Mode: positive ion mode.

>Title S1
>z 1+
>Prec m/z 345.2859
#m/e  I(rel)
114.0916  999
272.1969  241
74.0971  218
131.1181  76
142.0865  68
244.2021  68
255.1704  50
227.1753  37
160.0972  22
Candidate ion formulas, none certain: C17H37N4O3+ (score 0.72, explains 71%). If right, neutral C17H36N4O3, [M+H]+. Under C17H37N4O3+: peaks explained: 272.1969 C13H26N3O3+, 244.2021 C12H26N3O2+, 142.0865 C7H12NO2+, 131.1181 C6H15N2O+, 114.0916 C6H12NO+, 74.0971 C4H12N+. It comes off at 2.2 min.

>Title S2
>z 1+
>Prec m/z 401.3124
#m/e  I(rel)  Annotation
369.2861  999
114.0916  728  C6H12NO+
256.2019  550  C13H26N3O2+
126.0915  502  C7H12NO+
98.0968  449  C6H12N+
227.1754  446  C12H23N2O2+
239.1753  385  C13H23N2O2+
143.1180  264  C7H15N2O+
244.2021  251  C12H26N3O2+
131.1181  233  C6H15N2O+
96.0813  148  C6H10N+
228.1593  118  C12H22NO3+
209.1653  101  C12H21N2O+
125.1074  83  C7H13N2+
352.2598  80  C19H34N3O3+ loss of CH7NO
340.2597  71  C18H34N3O3+ loss of C2H7NO
69.0705  59  C5H9+
238.1918  57  C13H24N3O+
Ion C20H41N4O4+, likely [M+H]+ of C20H40N4O4; structure open. (p = 0.88). It comes off at 2.1 min.

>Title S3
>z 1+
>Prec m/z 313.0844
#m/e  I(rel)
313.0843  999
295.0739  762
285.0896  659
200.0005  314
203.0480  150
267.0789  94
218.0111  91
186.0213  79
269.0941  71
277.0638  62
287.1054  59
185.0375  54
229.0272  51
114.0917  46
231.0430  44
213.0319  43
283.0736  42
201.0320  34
Losses from the precursor: H2O to 295.0739, CO to 285.0896, CH2O2 to 267.0789. Low-mass fragments fit 114.0917 C6H12NO+. It comes off at 2.2 min.

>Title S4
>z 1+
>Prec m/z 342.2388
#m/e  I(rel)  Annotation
194.1175  999  C11H16NO2+
212.1280  803  C11H18NO3+
152.1069  530  C9H14NO+
131.1180  373  C6H15N2O+
114.0916  259  C6H12NO+
176.1070  192  C11H14NO+
342.2388  113  precursor
98.0604  96  C5H8NO+
132.1020  47  C6H14NO2+
110.0603  35
166.1228  34
69.0705  27
229.1547  26
96.0811  25
169.1337  22
170.1174  21
Ion C17H32N3O4+, likely [M+H]+ of C17H31N3O4; structure open. (p = 0.74). It comes off at 1.9 min.

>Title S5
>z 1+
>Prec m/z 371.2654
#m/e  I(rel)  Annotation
371.2649  999  precursor
240.1705  970  C12H22N3O2+
114.0916  923  C6H12NO+
96.0812  791  C6H10N+
195.1492  495  C11H19N2O+
354.2369  264
128.1071  262  C7H14NO+
100.0760  255  C5H10NO+
258.2175  204  C13H28N3O2+
241.1907  196
223.1442  176  C12H19N2O2+
69.0705  112  C5H9+
145.1338  92  C7H17N2O+
227.1764  89  C12H23N2O2+
222.1589  73
224.1278  73
154.0867  70  C8H12NO2+
213.1598  69  C11H21N2O2+
Ion C18H35N4O4+, likely [M+H]+ of C18H34N4O4; structure open. (p = 0.86). It comes off at 2.0 min.

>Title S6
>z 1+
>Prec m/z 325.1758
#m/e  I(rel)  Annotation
136.0758  999  C8H10NO+
153.1022  431  C8H13N2O+
278.1390  302  C15H20NO4+ loss of CH5NO
218.1175  279  C13H16NO2+
325.1802  215  precursor
155.0706  202  C8H11O3+
307.1277  187
124.0759  169  C7H10NO+
250.1436  155
173.0963  137  C12H13O+
108.0812  109  C7H10N+
190.1223  97  C12H16NO+
279.1342  91  C14H19N2O4+ loss of C2H6O
289.1177  88
230.1174  84  C14H16NO2+ loss of C2H9NO3
247.1437  81
176.0710  80  C10H10NO2+
221.1296  79  C12H17N2O2+
Ion formula probably C16H25N2O5+. (p = 0.60). It comes off at 1.9 min.

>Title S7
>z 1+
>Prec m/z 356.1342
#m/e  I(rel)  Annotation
114.0916  999  C6H12NO+
74.0971  259  C4H12N+
96.0812  166  C6H10N+
218.1813  157
228.1592  147
338.1235  146  C16H20NO7+ loss of H2O
356.1314  145  precursor
227.1742  126
327.2278  111
292.1184  109  C15H18NO5+ loss of CH2O2 + H2O
131.1180  95
338.0834  84
245.1860  76
338.2436  71
69.0705  70  C5H9+
132.1016  69  C6H14NO2+
320.0750  68
292.0823  64  C14H14NO6+ loss of C2H8O2
Ion formula probably C16H22NO8+. (p = 0.60). It comes off at 2.1 min.

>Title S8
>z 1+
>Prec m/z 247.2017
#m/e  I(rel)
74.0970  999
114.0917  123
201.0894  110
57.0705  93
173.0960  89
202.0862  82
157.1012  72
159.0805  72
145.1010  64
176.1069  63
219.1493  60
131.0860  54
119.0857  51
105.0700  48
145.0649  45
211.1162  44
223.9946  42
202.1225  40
Candidate ion formulas, none certain: C12H27N2O3+ (score 0.29, explains 41%). Low-mass fragments fit 114.0917 C6H12NO+, 74.0970 C4H12N+, 57.0705 C4H9+. It comes off at 2.1 min.

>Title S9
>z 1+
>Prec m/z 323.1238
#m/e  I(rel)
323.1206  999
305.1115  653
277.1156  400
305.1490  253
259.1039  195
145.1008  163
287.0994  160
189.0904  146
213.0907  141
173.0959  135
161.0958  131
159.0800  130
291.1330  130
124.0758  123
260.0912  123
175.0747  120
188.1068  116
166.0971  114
Low-mass fragments fit 124.0758 C7H10NO+. It comes off at 1.9 min.

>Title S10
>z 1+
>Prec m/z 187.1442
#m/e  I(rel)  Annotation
142.1227  999  C8H16NO+ loss of CH3NO
170.1176  654  C9H16NO2+ loss of NH3
114.0916  564  C6H12NO+ loss of C3H7NO
142.0870  99  C7H12NO2+ loss of C2H7N
159.1490  82  C8H19N2O+ loss of CO
170.1530  80
100.0760  76  C5H10NO+ loss of C4H9NO
128.0708  72  C6H10NO2+ loss of C3H9N
60.0815  69  C3H10N+
96.0812  67  C6H10N+ loss of C3H9NO2
72.0451  54  C3H6NO+
55.9351  51
111.0444  50
159.0807  47
86.0606  41  C4H8NO+
187.1428  37  precursor
69.0702  35
85.0288  34
[M+H]+ of C9H18N2O2; best candidate, uncertain: N'-propylhexanediamide, CCCNC(=O)CCCCC(N)=O. (p = 0.53). It comes off at 1.9 min.
Ranked candidates for C9H18N2O2 [M+H]+: N'-propylhexanediamide, CCCNC(=O)CCCCC(N)=O: 53%; none of these: 47%

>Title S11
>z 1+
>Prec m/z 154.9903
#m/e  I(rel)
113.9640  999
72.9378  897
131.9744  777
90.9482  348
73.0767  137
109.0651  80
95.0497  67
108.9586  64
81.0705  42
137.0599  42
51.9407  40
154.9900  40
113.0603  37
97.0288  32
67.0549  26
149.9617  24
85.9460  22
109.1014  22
Reads as inorganic or metal-containing ion. (p = 0.80). It comes off at 2.1 min.

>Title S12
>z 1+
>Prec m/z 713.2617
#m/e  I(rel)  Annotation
109.0287  999  C6H5O2+
168.0655  828  C8H10NO3+
210.0760  780  C10H12NO4+
126.0552  617  C6H8NO2+
150.0550  541  C8H8NO2+
138.0549  539  C7H8NO2+
127.0391  365  C6H7O3+
81.0341  351  C5H5O+
187.0593  218
108.0445  172  C6H6NO+
97.0290  154  C5H5O2+
228.0862  152
246.0966  151
219.0631  134
69.0341  131  C4H5O+
219.0387  112  C7H9NO7+•
98.0605  104  C5H8NO+
84.0450  97  C4H6NO+
Ion formula probably C28H45N2O19+. (p = 0.54). It comes off at 2.0 min.

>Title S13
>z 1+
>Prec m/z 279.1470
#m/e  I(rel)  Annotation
114.0917  999  C6H12NO+
279.1436  390
262.1206  384  C12H21ClNO3+ loss of NH3
96.0812  266  C6H10N+
84.0813  107  C5H10N+
261.1346  96
132.1020  88  C6H14NO2+
244.1107  77  C12H19ClNO2+ loss of H2O + NH3
124.0760  61  C7H10NO+
243.1277  54
95.0497  52  C6H7O+
69.0705  47  C5H9+
148.0526  37
112.0760  34
67.0549  33
233.1279  24
103.0311  23
187.0756  22
Ion formula probably C12H24ClN2O3+. (p = 0.56). It comes off at 1.9 min.

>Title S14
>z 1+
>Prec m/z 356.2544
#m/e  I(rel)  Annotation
74.0971  999  C4H12N+
356.2544  729  precursor
114.0917  416  C6H12NO+
96.0813  153  C6H10N+
112.0761  105  C6H10NO+
227.1751  91
57.0706  78  C4H9+
244.2019  63  C12H26N3O2+
131.1180  58  C6H15N2O+
244.1542  53  C12H22NO4+
226.1427  47
84.0812  45  C5H10N+
69.0707  43  C5H9+
338.2426  41
209.1655  41  C12H21N2O+
219.1291  40
89.0609  36
130.0865  36
Ion C18H34N3O4+, likely [M+H]+ of C18H33N3O4; structure open. (p = 0.71). It comes off at 2.1 min.

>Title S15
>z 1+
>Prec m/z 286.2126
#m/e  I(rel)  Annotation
74.0970  999  C4H12N+
156.1384  515  C9H18NO+
114.0916  251  C6H12NO+
209.0602  240
173.1649  200  C9H21N2O+
194.0657  195
250.0741  155
176.0556  150
268.1571  149
269.2220  142
268.0842  114
87.0445  103  C4H7O2+
208.0589  102
57.0706  99  C4H9+
96.0812  72  C6H10N+
226.0376  51
227.1744  41
191.0493  40
Ion formula probably C14H28N3O3+. (p = 0.81). It comes off at 2.0 min.

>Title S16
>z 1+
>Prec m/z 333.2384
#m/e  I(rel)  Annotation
301.2121  999
114.0917  912  C6H12NO+
228.1596  588  C12H22NO3+
170.1175  569  C9H16NO2+
283.2018  136  C15H27N2O3+ loss of CH6O2
297.0881  98
74.0970  91  C4H12N+
69.0705  83  C5H9+
132.1023  74  C6H14NO2+
84.0814  65  C5H10N+
115.0951  61
96.0813  60  C6H10N+
188.1280  50  C9H18NO3+
110.0966  49  C7H12N+
279.0779  45
287.0959  44
97.0651  42  C6H9O+
74.0606  42  C3H8NO+
Ion formula probably C16H33N2O5+. (p = 0.52). It comes off at 2.2 min.

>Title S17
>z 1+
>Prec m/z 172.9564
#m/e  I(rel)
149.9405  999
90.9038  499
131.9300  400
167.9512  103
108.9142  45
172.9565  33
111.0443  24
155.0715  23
Reads as inorganic or metal-containing ion. (p = 0.80). It comes off at 2.2 min.

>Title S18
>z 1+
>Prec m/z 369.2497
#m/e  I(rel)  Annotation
114.0917  999  C6H12NO+
128.0708  274  C6H10NO2+
241.1546  253  C12H21N2O3+
112.0760  157  C6H10NO+
225.1597  121  C12H21N2O2+
96.0814  112  C6H10N+
224.1279  110
100.0762  97  C5H10NO+
258.1814  86  C12H24N3O3+
111.0443  72  C6H7O2+
206.1177  71  C12H16NO2+
129.1024  71  C6H13N2O+
69.0705  47  C5H9+
351.1166  46
111.0922  43  C6H11N2+
70.0658  40  C4H8N+
74.0972  38
323.1206  28
Ion C18H33N4O4+, likely [M+H]+ of C18H32N4O4; structure open. (p = 0.77). It comes off at 2.0 min.

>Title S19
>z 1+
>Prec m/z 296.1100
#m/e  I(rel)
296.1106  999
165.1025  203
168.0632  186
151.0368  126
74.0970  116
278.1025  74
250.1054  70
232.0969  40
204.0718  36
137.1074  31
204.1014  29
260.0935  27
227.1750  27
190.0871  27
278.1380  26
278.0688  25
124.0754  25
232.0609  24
Losses from the precursor: CH2O2 to 250.1054. Low-mass fragments fit 137.1074 C8H13N2+, 74.0970 C4H12N+. It comes off at 2.1 min.

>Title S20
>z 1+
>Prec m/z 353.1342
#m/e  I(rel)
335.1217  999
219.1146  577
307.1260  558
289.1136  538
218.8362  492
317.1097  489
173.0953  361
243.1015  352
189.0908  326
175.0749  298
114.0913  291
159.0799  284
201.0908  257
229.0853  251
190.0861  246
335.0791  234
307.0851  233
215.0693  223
Ion formula probably C16H21N2O7+. A better scan would help confirm this. It comes off at 2.0 min.

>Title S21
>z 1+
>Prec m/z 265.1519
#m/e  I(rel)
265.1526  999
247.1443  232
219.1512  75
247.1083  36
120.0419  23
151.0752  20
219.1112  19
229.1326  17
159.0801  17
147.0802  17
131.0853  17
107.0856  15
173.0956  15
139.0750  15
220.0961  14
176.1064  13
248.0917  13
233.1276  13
Low-mass fragments fit 107.0856 C8H11+. It comes off at 2.0 min.

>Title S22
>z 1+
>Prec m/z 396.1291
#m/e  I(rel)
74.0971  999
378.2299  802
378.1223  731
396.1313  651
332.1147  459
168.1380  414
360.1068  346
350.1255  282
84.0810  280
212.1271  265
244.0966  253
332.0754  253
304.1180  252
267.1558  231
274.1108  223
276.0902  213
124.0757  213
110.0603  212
Losses from the precursor: CH2O2 to 350.1255, CH2O2 + H2O to 332.1147. Low-mass fragments fit 124.0757 C7H10NO+, 110.0603 C6H8NO+, 84.0810 C5H10N+, 74.0971 C4H12N+. It comes off at 2.1 min.

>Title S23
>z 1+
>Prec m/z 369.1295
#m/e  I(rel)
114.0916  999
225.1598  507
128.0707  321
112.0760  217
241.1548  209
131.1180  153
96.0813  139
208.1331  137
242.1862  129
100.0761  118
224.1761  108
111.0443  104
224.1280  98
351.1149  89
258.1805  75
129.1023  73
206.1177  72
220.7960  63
Low-mass fragments fit 131.1180 C6H15N2O+, 129.1023 C6H13N2O+, 128.0707 C6H10NO2+, 114.0916 C6H12NO+, 112.0760 C6H10NO+, 111.0443 C6H7O2+, 100.0761 C5H10NO+, 96.0813 C6H10N+. It comes off at 2.0 min.

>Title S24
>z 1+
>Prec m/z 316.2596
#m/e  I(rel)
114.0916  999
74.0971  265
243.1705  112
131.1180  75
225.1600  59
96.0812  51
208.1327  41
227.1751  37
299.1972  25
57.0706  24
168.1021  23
Candidate ion formulas, none certain: C16H34N3O3+ (score 0.82, explains 70%). If right, neutral C16H33N3O3, [M+H]+. Under C16H34N3O3+: assigned ions: 243.1705 C12H23N2O3+, 131.1180 C6H15N2O+, 114.0916 C6H12NO+, 96.0812 C6H10N+, 74.0971 C4H12N+. It comes off at 2.2 min.

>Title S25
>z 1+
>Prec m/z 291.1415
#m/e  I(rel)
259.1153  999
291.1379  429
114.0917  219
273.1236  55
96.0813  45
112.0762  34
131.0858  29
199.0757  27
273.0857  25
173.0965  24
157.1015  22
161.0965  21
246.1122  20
Losses from the precursor: CH4O to 259.1153. Low-mass fragments fit 114.0917 C6H12NO+. It comes off at 2.0 min.

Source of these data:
Source given for the study: environmental samples
Mass spectrometer: Q Exactive
Method: LC-MS/MS positive mode, Q Exactive
Material: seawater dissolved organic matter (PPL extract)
Setting: shipboard incubation experiment
Project: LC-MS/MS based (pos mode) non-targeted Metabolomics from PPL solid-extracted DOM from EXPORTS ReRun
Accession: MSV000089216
